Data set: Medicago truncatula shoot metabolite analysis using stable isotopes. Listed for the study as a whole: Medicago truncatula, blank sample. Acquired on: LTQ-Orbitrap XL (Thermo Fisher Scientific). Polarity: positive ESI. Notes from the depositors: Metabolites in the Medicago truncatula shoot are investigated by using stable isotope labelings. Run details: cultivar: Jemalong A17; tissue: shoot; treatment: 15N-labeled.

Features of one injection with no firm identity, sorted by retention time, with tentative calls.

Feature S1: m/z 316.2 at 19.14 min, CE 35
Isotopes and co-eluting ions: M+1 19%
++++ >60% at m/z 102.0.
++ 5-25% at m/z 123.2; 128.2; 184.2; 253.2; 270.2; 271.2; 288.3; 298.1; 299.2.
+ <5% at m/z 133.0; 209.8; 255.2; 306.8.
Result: Tentative composition C16H30NO5+. This spectrum alone may not be enough to confirm it. Confidence 0.82.

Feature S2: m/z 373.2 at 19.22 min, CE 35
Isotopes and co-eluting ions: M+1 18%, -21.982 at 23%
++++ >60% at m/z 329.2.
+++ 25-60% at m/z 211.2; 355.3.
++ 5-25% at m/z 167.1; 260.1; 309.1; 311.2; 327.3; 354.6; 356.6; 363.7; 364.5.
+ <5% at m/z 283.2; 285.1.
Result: Tentative composition C16H30NaO8+. This spectrum alone may not be enough to confirm it.

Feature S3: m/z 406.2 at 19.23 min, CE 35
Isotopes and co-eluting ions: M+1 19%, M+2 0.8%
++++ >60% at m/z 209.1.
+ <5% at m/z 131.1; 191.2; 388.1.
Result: Tentative composition C18H32NO9+. This spectrum alone may not be enough to confirm it.

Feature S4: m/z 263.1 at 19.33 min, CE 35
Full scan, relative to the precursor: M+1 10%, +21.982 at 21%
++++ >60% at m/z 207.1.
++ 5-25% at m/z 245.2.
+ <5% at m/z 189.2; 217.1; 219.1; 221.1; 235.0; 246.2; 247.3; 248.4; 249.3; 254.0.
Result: Tentative composition C14H19N2O3+. This spectrum alone may not be enough to confirm it.

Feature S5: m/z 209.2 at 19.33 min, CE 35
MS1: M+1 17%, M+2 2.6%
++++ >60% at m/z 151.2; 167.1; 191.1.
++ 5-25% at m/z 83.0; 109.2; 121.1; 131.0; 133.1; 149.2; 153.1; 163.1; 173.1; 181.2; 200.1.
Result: Tentative composition C13H21O2+. This spectrum alone may not be enough to confirm it.

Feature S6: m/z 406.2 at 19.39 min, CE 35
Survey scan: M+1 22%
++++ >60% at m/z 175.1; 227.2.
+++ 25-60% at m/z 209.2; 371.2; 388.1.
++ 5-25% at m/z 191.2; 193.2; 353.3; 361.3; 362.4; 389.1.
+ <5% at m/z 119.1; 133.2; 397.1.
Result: Tentative composition C19H36NO8+. This spectrum alone may not be enough to confirm it.

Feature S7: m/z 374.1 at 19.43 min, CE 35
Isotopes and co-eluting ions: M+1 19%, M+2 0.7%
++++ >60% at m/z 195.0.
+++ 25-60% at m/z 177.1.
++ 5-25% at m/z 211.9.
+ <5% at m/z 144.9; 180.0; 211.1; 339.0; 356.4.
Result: Tentative composition C16H24NO9+. This spectrum alone may not be enough to confirm it. Confidence 0.70.
Structure candidates for C16H20O9 [M+NH4]+, most likely first: 0.31 O=C(O)CC(=O)OCC1OC(OCc2ccccc2)C(O)C(O)C1O; 0.69 something else

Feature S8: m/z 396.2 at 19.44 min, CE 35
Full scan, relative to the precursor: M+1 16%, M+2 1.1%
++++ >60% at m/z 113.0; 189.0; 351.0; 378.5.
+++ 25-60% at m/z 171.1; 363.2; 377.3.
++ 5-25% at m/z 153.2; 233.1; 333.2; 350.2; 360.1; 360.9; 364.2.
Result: Tentative composition C16H30NO10+. This spectrum alone may not be enough to confirm it.

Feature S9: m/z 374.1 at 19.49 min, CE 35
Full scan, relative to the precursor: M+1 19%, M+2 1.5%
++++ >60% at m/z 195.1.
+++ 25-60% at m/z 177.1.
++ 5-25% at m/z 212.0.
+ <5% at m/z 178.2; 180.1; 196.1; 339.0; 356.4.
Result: Tentative composition C16H24NO9+. This spectrum alone may not be enough to confirm it. Confidence 0.77.

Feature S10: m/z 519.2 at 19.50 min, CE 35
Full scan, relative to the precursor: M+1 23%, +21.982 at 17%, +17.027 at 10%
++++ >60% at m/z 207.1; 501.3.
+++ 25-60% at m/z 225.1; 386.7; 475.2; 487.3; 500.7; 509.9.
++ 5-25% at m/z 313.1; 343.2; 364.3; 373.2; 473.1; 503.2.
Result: Tentative composition C24H39O12+. This spectrum alone may not be enough to confirm it.

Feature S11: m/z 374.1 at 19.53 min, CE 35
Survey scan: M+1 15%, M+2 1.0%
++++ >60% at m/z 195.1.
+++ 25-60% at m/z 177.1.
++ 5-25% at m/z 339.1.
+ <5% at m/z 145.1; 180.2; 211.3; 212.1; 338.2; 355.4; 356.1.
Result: Tentative composition C16H24NO9+. This spectrum alone may not be enough to confirm it.

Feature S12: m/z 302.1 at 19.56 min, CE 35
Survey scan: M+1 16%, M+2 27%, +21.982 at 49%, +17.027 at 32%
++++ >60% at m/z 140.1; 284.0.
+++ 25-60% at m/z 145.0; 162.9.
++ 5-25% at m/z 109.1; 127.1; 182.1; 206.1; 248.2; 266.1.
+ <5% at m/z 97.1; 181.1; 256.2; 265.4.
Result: Tentative composition C13H20NO7+. This spectrum alone may not be enough to confirm it.

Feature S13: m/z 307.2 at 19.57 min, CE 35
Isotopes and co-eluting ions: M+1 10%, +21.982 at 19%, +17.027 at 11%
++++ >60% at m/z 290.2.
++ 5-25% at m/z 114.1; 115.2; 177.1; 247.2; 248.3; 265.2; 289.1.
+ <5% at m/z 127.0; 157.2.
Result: Tentative composition C15H23N4O3+. This spectrum alone may not be enough to confirm it.

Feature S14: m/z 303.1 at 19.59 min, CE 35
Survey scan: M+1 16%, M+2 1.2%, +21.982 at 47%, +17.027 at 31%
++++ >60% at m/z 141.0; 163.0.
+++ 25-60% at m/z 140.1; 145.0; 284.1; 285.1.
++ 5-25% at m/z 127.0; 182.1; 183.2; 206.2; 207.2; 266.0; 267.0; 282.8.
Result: Tentative composition C15H20NaO5+. This spectrum alone may not be enough to confirm it.

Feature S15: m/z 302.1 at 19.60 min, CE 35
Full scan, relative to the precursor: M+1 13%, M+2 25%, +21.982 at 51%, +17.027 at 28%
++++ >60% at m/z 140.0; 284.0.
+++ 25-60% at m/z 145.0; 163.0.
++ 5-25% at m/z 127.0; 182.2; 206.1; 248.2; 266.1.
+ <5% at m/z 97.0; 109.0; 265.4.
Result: Tentative composition C13H20NO7+. This spectrum alone may not be enough to confirm it.

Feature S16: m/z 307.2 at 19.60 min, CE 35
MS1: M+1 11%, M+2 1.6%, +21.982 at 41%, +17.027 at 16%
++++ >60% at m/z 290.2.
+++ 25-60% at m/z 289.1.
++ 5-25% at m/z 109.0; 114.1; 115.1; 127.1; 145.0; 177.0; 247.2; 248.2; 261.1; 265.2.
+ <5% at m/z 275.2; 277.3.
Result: Tentative composition C15H23N4O3+. This spectrum alone may not be enough to confirm it.

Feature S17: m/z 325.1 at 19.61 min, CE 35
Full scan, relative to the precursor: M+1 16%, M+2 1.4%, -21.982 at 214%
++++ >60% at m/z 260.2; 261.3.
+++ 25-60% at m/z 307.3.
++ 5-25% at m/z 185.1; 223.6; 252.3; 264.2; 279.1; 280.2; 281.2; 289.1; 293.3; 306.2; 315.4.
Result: Tentative composition C14H17N2O7+. This spectrum alone may not be enough to confirm it.

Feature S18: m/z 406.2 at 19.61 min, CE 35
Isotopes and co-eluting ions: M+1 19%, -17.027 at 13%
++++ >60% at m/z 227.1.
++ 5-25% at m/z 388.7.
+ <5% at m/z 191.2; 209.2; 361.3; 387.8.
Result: Tentative composition C18H32NO9+. This spectrum alone may not be enough to confirm it. Confidence 0.62.

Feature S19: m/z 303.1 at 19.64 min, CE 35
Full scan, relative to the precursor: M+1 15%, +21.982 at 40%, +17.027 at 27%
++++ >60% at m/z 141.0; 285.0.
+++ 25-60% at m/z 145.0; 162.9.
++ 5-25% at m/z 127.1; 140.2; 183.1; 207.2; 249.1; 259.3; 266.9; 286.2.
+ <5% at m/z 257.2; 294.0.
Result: Tentative composition C17H19O5+. This spectrum alone may not be enough to confirm it.

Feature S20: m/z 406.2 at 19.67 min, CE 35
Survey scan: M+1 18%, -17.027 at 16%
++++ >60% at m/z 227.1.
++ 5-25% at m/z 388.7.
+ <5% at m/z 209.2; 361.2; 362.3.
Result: Tentative composition C18H32NO9+. This spectrum alone may not be enough to confirm it. Confidence 0.59.

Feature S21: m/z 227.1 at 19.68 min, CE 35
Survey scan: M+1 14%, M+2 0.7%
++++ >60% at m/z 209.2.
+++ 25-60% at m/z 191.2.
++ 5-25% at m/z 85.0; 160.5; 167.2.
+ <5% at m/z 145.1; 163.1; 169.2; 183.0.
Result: Tentative composition C12H19O4+. This spectrum alone may not be enough to confirm it.

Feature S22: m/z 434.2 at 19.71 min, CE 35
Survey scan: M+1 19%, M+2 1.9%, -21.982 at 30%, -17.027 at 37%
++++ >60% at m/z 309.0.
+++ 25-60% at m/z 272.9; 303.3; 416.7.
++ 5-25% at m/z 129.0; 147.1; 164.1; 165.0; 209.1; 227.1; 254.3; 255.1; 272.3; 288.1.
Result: Tentative composition C19H32NO10+. This spectrum alone may not be enough to confirm it.

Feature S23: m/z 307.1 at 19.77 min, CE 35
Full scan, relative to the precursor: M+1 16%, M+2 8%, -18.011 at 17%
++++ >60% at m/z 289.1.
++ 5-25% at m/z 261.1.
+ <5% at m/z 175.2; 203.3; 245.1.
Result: Tentative composition C17H16NaO4+. This spectrum alone may not be enough to confirm it.

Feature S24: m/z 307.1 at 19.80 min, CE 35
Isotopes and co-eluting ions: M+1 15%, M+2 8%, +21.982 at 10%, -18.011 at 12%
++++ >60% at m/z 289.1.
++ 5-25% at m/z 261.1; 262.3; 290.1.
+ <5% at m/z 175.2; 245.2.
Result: Tentative composition C17H16NaO4+. This spectrum alone may not be enough to confirm it.

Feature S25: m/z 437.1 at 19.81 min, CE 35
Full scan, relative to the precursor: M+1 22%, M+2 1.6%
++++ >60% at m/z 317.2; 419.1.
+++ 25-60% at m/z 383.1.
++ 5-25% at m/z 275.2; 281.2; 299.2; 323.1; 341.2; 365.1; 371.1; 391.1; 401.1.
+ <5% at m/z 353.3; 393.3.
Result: Tentative composition C21H25O10+. This spectrum alone may not be enough to confirm it.

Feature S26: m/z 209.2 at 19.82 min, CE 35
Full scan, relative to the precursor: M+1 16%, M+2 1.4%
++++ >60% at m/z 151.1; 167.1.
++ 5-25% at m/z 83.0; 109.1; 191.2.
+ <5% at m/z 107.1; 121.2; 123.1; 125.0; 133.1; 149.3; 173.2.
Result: Tentative composition C13H21O2+. This spectrum alone may not be enough to confirm it.

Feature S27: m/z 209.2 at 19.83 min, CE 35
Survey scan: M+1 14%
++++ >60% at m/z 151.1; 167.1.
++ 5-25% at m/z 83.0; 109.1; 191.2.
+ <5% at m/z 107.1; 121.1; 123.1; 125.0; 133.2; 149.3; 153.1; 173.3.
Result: Tentative composition C13H21O2+. This spectrum alone may not be enough to confirm it.

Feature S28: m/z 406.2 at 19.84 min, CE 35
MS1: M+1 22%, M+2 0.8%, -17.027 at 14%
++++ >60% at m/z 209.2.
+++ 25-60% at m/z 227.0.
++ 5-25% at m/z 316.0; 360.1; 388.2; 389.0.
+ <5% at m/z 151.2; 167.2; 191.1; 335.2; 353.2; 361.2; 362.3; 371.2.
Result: Tentative composition C19H36NO8+. This spectrum alone may not be enough to confirm it. Confidence 0.83.

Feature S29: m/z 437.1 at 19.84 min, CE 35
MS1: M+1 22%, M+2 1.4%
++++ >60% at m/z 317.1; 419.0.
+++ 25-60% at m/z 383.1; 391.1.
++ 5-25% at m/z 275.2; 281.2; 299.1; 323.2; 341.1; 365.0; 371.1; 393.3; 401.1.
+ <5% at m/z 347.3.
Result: Tentative composition C21H25O10+. This spectrum alone may not be enough to confirm it.
